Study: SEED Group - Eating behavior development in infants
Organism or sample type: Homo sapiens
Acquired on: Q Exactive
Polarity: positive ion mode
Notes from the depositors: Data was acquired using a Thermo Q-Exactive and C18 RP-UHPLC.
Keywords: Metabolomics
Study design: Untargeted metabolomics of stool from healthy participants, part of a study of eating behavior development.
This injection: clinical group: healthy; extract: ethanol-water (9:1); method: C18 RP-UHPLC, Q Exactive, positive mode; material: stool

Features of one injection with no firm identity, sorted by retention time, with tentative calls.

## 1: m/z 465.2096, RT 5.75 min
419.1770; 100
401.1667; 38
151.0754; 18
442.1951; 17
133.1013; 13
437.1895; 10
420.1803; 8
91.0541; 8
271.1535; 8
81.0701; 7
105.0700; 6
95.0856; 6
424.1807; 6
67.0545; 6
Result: Low-mass fragments fit 105.0700 C8H9+, 95.0856 C7H11+, 91.0541 C7H7+, 81.0701 C6H9+, 67.0545 C5H7+.

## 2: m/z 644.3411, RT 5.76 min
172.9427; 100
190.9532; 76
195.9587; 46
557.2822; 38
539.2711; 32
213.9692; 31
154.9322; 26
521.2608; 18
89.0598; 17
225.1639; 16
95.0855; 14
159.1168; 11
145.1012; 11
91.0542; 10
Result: Low-mass fragments fit 159.1168 C12H15+, 145.1012 C11H13+, 95.0855 C7H11+, 91.0542 C7H7+, 89.0598 C4H9O2+.

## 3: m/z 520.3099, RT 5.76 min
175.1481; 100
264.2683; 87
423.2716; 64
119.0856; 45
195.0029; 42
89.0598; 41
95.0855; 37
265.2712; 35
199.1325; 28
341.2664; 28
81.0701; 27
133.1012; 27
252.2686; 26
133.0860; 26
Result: Best ion formula, uncertain: C23H47NNaO10+. Another ion of the same compound would help confirm this.
Peaks:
  m/z 81.0701 C6H9+
  m/z 89.0598 C4H9O2+
  m/z 95.0855 C7H11+
  m/z 119.0856 C9H11+
  m/z 175.1481 C13H19+
  m/z 199.1325 C11H19O3+
  m/z 252.2686 C17H34N+
  m/z 264.2683 C18H34N+
  m/z 341.2664 C18H38NaO4+

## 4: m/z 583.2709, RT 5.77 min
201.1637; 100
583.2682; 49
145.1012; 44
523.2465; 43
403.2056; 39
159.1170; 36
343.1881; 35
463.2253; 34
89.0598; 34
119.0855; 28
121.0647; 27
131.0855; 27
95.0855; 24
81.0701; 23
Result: C27H44NaO12+; most likely C27H44O12 as [M+Na]+. No structure assigned. Another ion of the same compound would help confirm this.
Peaks:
  m/z 81.0701 C6H9+
  m/z 89.0598 C4H9O2+
  m/z 95.0855 C7H11+
  m/z 119.0855 C9H11+
  m/z 121.0647 C8H9O+
  m/z 131.0855 C10H11+
  m/z 145.1012 C11H13+
  m/z 159.1170 C12H15+
  m/z 201.1637 C15H21+
  m/z 343.1881 C19H28NaO4+
  m/z 583.2682 C27H44NaO12+ precursor

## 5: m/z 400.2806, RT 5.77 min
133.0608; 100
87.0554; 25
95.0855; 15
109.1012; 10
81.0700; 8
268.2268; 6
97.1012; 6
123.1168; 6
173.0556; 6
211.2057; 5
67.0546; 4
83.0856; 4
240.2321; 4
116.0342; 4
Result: [M+H]+ of C20H37N3O5; a weak lead is CCCCCCCCCCCCCC(=O)NCC(=O)NC(CC(N)=O)C(=O)O or something close to it. Class: Carboxylic acids and derivatives.
Ranked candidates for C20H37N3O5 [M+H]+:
  CCCCCCCCCCCCCC(=O)NCC(=O)NC(CC(N)=O)C(=O)O, p=68%
  other, p=32%
Peaks:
  m/z 67.0546 C5H7+
  m/z 81.0700 C6H9+
  m/z 83.0856 C6H11+
  m/z 87.0554 C3H7N2O+
  m/z 95.0855 C7H11+
  m/z 97.1012 C7H13+
  m/z 109.1012 C8H13+
  m/z 123.1168 C9H15+
  m/z 133.0608 C4H9N2O3+
  m/z 173.0556 C6H9N2O4+
  m/z 211.2057 C14H27O+
  m/z 240.2321 C15H30NO+
  m/z 268.2268 C16H30NO2+

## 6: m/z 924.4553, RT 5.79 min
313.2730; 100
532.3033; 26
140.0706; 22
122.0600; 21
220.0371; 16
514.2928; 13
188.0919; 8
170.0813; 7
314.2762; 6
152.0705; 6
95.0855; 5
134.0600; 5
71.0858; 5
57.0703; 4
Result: Low-mass fragments fit 170.0813 C8H12NO3+, 152.0705 C8H10NO2+, 140.0706 C7H10NO2+, 122.0600 C7H8NO+, 95.0855 C7H11+.

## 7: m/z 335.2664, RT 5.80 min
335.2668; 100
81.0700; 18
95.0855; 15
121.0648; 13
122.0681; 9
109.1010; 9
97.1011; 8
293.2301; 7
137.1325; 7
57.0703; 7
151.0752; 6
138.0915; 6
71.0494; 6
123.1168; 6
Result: C18H36N2NaO2+; most likely C18H36N2O2 as [M+Na]+. No structure assigned. Class: Carboximidic acids and derivatives. Another ion of the same compound would help confirm this.
Peaks:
  m/z 57.0703 C4H9+
  m/z 71.0494 C4H7O+
  m/z 81.0700 C6H9+
  m/z 95.0855 C7H11+
  m/z 97.1011 C7H13+
  m/z 109.1010 C8H13+
  m/z 121.0648 C8H9O+
  m/z 123.1168 C9H15+
  m/z 137.1325 C10H17+
  m/z 138.0915 C8H12NO+
  m/z 151.0752 C9H11O2+
  m/z 335.2668 C18H36N2NaO2+ precursor

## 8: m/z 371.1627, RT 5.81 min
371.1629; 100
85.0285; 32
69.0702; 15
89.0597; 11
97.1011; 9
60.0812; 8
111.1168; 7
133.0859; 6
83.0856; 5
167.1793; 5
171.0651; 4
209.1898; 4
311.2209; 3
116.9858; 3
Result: Low-mass fragments fit 167.1793 C12H23+, 111.1168 C8H15+, 97.1011 C7H13+, 89.0597 C4H9O2+, 85.0285 C4H5O2+, 83.0856 C6H11+, 69.0702 C5H9+, 60.0812 C3H10N+. Formula candidates: C17H27N2O5S+ (90% of fragment height).

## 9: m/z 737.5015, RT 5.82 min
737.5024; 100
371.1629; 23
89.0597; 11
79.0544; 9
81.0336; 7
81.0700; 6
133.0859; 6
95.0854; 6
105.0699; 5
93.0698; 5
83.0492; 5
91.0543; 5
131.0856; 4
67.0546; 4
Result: Best ion formula, uncertain: C36H74NaO13+. Another ion of the same compound would help confirm this.
Peaks:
  m/z 67.0546 C5H7+
  m/z 79.0544 C6H7+
  m/z 81.0336 C5H5O+
  m/z 81.0700 C6H9+
  m/z 83.0492 C5H7O+
  m/z 89.0597 C4H9O2+
  m/z 91.0543 C7H7+
  m/z 93.0698 C7H9+
  m/z 95.0854 C7H11+
  m/z 105.0699 C8H9+
  m/z 131.0856 C10H11+
  m/z 737.5024 C36H74NaO13+ precursor

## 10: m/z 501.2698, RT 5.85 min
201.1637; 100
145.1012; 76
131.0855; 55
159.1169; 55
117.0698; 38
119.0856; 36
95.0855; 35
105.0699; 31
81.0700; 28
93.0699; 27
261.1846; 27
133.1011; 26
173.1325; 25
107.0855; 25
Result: Best ion formula, uncertain: C25H41O10+.
Peaks:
  m/z 81.0700 C6H9+
  m/z 93.0699 C7H9+
  m/z 95.0855 C7H11+
  m/z 105.0699 C8H9+
  m/z 107.0855 C8H11+
  m/z 117.0698 C9H9+
  m/z 119.0856 C9H11+
  m/z 131.0855 C10H11+
  m/z 145.1012 C11H13+
  m/z 159.1169 C12H15+
  m/z 173.1325 C13H17+
  m/z 201.1637 C15H21+
  m/z 261.1846 C17H25O2+

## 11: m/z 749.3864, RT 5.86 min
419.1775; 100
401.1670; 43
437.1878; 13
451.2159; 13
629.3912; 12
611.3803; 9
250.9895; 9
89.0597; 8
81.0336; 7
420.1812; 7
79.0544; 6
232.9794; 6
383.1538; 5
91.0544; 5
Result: Low-mass fragments fit 89.0597 C4H9O2+, 81.0336 C5H5O+, 79.0544 C6H7+.

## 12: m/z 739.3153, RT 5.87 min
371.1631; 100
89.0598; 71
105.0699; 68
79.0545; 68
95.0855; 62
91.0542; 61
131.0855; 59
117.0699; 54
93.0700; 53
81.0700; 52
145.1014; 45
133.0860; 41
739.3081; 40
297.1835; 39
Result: Formula candidates: C36H51O16+ (100% of fragment height). The first would be C36H50O16 as [M+H]+. If C36H51O16+: fragment formulas: 371.1631 C25H23O3+, 297.1835 C20H25O2+, 145.1014 C11H13+, 131.0855 C10H11+, 117.0699 C9H9+, 105.0699 C8H9+, 95.0855 C7H11+, 93.0700 C7H9+, 91.0542 C7H7+, 89.0598 C4H9O2+, 81.0700 C6H9+, 79.0545 C6H7+.

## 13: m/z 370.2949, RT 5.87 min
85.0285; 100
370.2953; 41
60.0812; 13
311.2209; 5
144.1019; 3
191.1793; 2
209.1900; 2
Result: C21H40NO4+; most likely C21H40NO4 as [M]+. No structure assigned. Class: Fatty Acyls.
Peaks:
  m/z 60.0812 C3H10N+
  m/z 85.0285 C4H5O2+
  m/z 311.2209 C18H31O4+ (C3H9N lost)
  m/z 370.2953 C21H40NO4+ precursor

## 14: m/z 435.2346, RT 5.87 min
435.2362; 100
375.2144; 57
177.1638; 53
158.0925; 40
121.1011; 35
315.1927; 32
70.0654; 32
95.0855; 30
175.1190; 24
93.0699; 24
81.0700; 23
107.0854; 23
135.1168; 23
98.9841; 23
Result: Precursor loses C2H4O2 to 375.2144. Low-mass fragments fit 135.1168 C10H15+, 107.0854 C8H11+, 95.0855 C7H11+, 93.0699 C7H9+, 81.0700 C6H9+, 70.0654 C4H8N+.

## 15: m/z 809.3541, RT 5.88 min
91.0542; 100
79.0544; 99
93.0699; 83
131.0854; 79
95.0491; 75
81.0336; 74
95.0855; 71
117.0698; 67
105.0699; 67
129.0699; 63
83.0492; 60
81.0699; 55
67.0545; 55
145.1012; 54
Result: Low-mass fragments fit 145.1012 C11H13+, 131.0854 C10H11+, 129.0699 C10H9+, 117.0698 C9H9+, 105.0699 C8H9+, 95.0855 C7H11+, 95.0491 C6H7O+, 93.0699 C7H9+, 91.0542 C7H7+, 83.0492 C5H7O+, 81.0699 C6H9+, 81.0336 C5H5O+, 79.0544 C6H7+, 67.0545 C5H7+.

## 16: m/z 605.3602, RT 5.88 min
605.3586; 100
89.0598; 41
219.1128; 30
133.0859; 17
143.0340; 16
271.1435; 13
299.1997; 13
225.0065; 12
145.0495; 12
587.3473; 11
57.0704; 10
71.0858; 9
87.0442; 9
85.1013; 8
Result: Low-mass fragments fit 89.0598 C4H9O2+, 87.0442 C4H7O2+, 85.1013 C6H13+, 71.0858 C5H11+, 57.0704 C4H9+.

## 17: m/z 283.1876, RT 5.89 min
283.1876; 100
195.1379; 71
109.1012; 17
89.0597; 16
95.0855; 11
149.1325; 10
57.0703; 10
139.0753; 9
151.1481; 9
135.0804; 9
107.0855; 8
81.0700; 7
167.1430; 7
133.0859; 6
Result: C14H28NaO4+; most likely C14H28O4 as [M+Na]+. No structure assigned.
Peaks:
  m/z 57.0703 C4H9+
  m/z 81.0700 C6H9+
  m/z 95.0855 C7H11+
  m/z 107.0855 C8H11+
  m/z 109.1012 C8H13+
  m/z 135.0804 C9H11O+
  m/z 139.0753 C8H11O2+
  m/z 149.1325 C11H17+
  m/z 151.1481 C11H19+
  m/z 167.1430 C11H19O+
  m/z 195.1379 C12H19O2+ (C2H9NaO2 lost)
  m/z 283.1876 C14H28NaO4+ precursor

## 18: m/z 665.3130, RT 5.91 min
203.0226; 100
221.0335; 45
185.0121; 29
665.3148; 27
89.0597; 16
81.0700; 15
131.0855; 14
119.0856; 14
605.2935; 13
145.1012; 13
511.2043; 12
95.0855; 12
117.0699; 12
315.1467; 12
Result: C32H50NaO13+; most likely C32H50O13 as [M+Na]+. No structure assigned. Another ion of the same compound would help confirm this.
Peaks:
  m/z 81.0700 C6H9+
  m/z 89.0597 C4H9O2+
  m/z 95.0855 C7H11+
  m/z 117.0699 C9H9+
  m/z 119.0856 C9H11+
  m/z 131.0855 C10H11+
  m/z 145.1012 C11H13+
  m/z 605.2935 C30H46NaO11+ (C2H4O2 lost)
  m/z 665.3148 C32H50NaO13+ precursor

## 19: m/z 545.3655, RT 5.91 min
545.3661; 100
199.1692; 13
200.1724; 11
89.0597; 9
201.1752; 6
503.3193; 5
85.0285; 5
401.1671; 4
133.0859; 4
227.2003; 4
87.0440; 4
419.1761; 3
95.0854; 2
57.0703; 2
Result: Best ion formula, uncertain: C27H54NaO9+.
Ranked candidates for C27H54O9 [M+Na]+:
  CCCCCCCCCC(=O)OCCOCCOCCOCCOCCOCCOCCOC(C)C, p=29%
  CCCCCCCCCCCC(=O)OCCOCCOCCOCCOCCOCCOCCOC, p=9%
  heptacos-1-ene-4,6,8,10,12,14,16,18,24-nonol, C=CCC(O)CC(O)CC(O)CC(O)CC(O)CC(O)CC(O)CC(O)CCCCCC(O)CCC, p=4%
  other, p=58%
Peaks:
  m/z 57.0703 C4H9+
  m/z 85.0285 C4H5O2+
  m/z 87.0440 C4H7O2+
  m/z 89.0597 C4H9O2+
  m/z 95.0854 C7H11+
  m/z 199.1692 C12H23O2+
  m/z 227.2003 C14H27O2+
  m/z 503.3193 C24H48NaO9+ (C3H6 lost)
  m/z 545.3661 C27H54NaO9+ precursor

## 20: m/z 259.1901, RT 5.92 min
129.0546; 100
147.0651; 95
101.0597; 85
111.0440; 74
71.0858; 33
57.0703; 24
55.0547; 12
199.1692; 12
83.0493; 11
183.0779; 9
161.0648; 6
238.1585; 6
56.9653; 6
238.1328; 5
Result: Likely Mono(2-ethylhexyl) adipate, CCCCC(CC)COC(=O)CCCCC(=O)O or a close isomer (C14H26O4, [M+H]+). Class: Fatty Acyls.
Ranked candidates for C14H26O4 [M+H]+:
  Mono(2-ethylhexyl) adipate, CCCCC(CC)COC(=O)CCCCC(=O)O, p=40%
  Diisobutyl adipate, CC(C)COC(=O)CCCCC(=O)OCC(C)C, p=4%
  other, p=56%
Peaks:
  m/z 55.0547 C4H7+
  m/z 57.0703 C4H9+
  m/z 71.0858 C5H11+
  m/z 83.0493 C5H7O+
  m/z 101.0597 C5H9O2+
  m/z 111.0440 C6H7O2+
  m/z 129.0546 C6H9O3+
  m/z 147.0651 C6H11O4+
  m/z 199.1692 C12H23O2+ (C2H4O2 lost)

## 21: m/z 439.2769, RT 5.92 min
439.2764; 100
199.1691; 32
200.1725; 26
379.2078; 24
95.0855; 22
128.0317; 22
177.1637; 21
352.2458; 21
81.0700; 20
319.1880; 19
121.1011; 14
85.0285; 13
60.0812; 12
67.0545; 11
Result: C21H40N2NaO6+; most likely C21H40N2O6 as [M+Na]+. No structure assigned.
Ranked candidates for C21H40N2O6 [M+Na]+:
  CCCCCCCCCCCCCC(O)CC(=O)NCC(=O)NC(CO)C(=O)O (in silico), p=8%
  CC(C)CCCCCCCCCCC(O)CC(=O)NCC(=O)NC(CO)C(=O)O (in silico), p=5%
  other, p=87%
Peaks:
  m/z 60.0812 C3H10N+
  m/z 67.0545 C5H7+
  m/z 81.0700 C6H9+
  m/z 85.0285 C4H5O2+
  m/z 95.0855 C7H11+
  m/z 128.0317 C3H7NNaO3+
  m/z 177.1637 C13H21+
  m/z 199.1691 C12H23O2+
  m/z 319.1880 C17H28NaO4+
  m/z 352.2458 C18H35NNaO4+ (C3H5NO2 lost)
  m/z 379.2078 C19H32NaO6+ (C2H8N2 lost)
  m/z 439.2764 C21H40N2NaO6+ precursor

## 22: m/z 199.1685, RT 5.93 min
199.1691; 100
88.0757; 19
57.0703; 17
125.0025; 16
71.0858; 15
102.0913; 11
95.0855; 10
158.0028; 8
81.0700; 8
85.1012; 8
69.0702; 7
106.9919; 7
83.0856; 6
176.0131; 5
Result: Composition C12H23O2+; not identified further.
Peaks:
  m/z 57.0703 C4H9+
  m/z 69.0702 C5H9+
  m/z 71.0858 C5H11+
  m/z 81.0700 C6H9+
  m/z 83.0856 C6H11+
  m/z 85.1012 C6H13+
  m/z 95.0855 C7H11+
  m/z 199.1691 C12H23O2+ precursor

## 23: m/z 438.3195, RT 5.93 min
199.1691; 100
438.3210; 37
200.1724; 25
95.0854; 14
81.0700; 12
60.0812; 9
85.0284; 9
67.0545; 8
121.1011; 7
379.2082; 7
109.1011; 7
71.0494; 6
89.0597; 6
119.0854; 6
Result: C25H44NO5+; most likely C25H40O5 as [M+NH4]+. No structure assigned. A better scan would help confirm this.
Peaks:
  m/z 67.0545 C5H7+
  m/z 71.0494 C4H7O+
  m/z 81.0700 C6H9+
  m/z 85.0284 C4H5O2+
  m/z 95.0854 C7H11+
  m/z 109.1011 C8H13+
  m/z 119.0854 C9H11+
  m/z 199.1691 C12H23O2+
  m/z 438.3210 C25H44NO5+ precursor

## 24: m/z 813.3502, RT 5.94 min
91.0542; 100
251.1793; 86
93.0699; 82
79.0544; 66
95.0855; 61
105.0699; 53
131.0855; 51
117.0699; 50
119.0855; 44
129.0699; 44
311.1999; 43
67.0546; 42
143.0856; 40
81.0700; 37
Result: Low-mass fragments fit 143.0856 C11H11+, 131.0855 C10H11+, 129.0699 C10H9+, 119.0855 C9H11+, 117.0699 C9H9+, 105.0699 C8H9+, 95.0855 C7H11+, 93.0699 C7H9+, 91.0542 C7H7+, 81.0700 C6H9+, 79.0544 C6H7+, 67.0546 C5H7+.

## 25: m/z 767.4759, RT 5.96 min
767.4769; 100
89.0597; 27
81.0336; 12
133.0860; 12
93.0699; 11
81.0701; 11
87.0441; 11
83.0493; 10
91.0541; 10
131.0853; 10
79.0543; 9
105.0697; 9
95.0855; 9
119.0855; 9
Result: Best ion formula, uncertain: C36H72NaO15+. Another ion of the same compound would help confirm this.
Peaks:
  m/z 79.0543 C6H7+
  m/z 81.0336 C5H5O+
  m/z 81.0701 C6H9+
  m/z 83.0493 C5H7O+
  m/z 87.0441 C4H7O2+
  m/z 89.0597 C4H9O2+
  m/z 91.0541 C7H7+
  m/z 93.0699 C7H9+
  m/z 95.0855 C7H11+
  m/z 105.0697 C8H9+
  m/z 119.0855 C9H11+
  m/z 131.0853 C10H11+
  m/z 767.4769 C36H72NaO15+ precursor

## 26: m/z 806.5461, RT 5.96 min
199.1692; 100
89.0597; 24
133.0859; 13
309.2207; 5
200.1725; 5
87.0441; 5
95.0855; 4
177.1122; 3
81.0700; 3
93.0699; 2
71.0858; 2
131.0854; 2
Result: Likely CCCCCCCCCC(=O)OCCOCCOCCOCCOCCOCCOCCOCCOCCOCCOCCOCCOCCOCCO (C38H76O16, [M+NH4]+). Class: Fatty Acyls.
Ranked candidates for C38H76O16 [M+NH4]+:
  CCCCCCCCCC(=O)OCCOCCOCCOCCOCCOCCOCCOCCOCCOCCOCCOCCOCCOCCO, p=72%
  other, p=28%
Peaks:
  m/z 87.0441 C4H7O2+
  m/z 89.0597 C4H9O2+ (piece *CCOCCO)
  m/z 199.1692 C12H23O2+ (piece *CCOC(=O)CCCCCCCCC)
  m/z 309.2207 C22H29O+

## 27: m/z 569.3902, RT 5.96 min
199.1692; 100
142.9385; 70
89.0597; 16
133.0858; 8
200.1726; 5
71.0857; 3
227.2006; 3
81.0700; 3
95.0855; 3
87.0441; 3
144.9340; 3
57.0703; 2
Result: Tentatively CCCCCCCCCC(=O)OCCOCCOCCOCCOCCOCCOCCOCCOCCO (C28H56O11, [M+H]+).
Ranked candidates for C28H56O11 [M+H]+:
  CCCCCCCCCC(=O)OCCOCCOCCOCCOCCOCCOCCOCCOCCO, p=59%
  other, p=41%
Peaks:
  m/z 89.0597 C4H9O2+
  m/z 199.1692 C12H23O2+

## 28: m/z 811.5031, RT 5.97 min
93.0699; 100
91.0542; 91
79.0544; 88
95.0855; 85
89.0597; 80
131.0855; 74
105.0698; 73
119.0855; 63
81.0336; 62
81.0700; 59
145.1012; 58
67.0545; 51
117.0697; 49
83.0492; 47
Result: Tentatively CCCCCCCCCC(=O)OCCOCCOCCOCCOCCOCCOCCOCCOCCOCCOCCOCCOCCOCCO (C38H76O16, [M+Na]+). Class: Fatty Acyls. Another ion of the same compound would help confirm this.
Peaks:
  m/z 67.0545 C5H7+
  m/z 79.0544 C6H7+
  m/z 81.0336 C5H5O+
  m/z 81.0700 C6H9+
  m/z 83.0492 C5H7O+
  m/z 89.0597 C4H9O2+
  m/z 91.0542 C7H7+
  m/z 93.0699 C7H9+
  m/z 95.0855 C7H11+
  m/z 105.0698 C8H9+
  m/z 117.0697 C9H9+
  m/z 119.0855 C9H11+
  m/z 131.0855 C10H11+
  m/z 145.1012 C11H13+

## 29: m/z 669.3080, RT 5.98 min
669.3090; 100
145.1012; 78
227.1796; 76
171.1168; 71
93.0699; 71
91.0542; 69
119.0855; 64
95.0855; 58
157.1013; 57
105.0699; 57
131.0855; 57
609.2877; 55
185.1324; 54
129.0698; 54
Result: Precursor loses C2H4O2 to 609.2877. Low-mass fragments fit 171.1168 C13H15+, 157.1013 C12H13+, 145.1012 C11H13+, 131.0855 C10H11+, 129.0698 C10H9+, 119.0855 C9H11+, 105.0699 C8H9+, 95.0855 C7H11+, 93.0699 C7H9+, 91.0542 C7H7+. Formula candidates: C28H49N2O16+ (100% of fragment height).
